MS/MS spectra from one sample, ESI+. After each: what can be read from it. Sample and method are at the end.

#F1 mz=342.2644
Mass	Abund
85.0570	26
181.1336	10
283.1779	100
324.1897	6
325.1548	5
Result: Ion formula C19H36NO4+; adduct and structure open. This scan alone may not settle the call. Eluted at 239 s.

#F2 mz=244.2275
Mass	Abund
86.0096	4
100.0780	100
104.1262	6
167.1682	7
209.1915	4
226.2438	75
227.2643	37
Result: Ion formula probably C14H30NO2+. Some main peaks are unassigned, so the spectrum may be mixed. Eluted at 241 s.

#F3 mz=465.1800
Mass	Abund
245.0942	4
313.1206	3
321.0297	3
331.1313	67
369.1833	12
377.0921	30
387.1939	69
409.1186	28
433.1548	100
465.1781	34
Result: Mass differences fit CH4O to 433.1548, C4H8 to 409.1186. Tentative formulas, best first: C20H35O8P2+ (100% of fragment height). Top candidate: [M+H]+ of C20H34O8P2. If C20H35O8P2+: fragment formulas: 433.1548 C19H31O7P2+, 409.1186 C16H27O8P2+, 377.0921 C15H23O7P2+, 369.1833 C19H30O5P+. Eluted at 239 s.

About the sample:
Source: Homo sapiens
Mass spectrometer: LTQ Velos ETD
Method: LC-MS/MS lipidomics positive mode
Clinical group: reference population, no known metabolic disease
Material: blood plasma
Study: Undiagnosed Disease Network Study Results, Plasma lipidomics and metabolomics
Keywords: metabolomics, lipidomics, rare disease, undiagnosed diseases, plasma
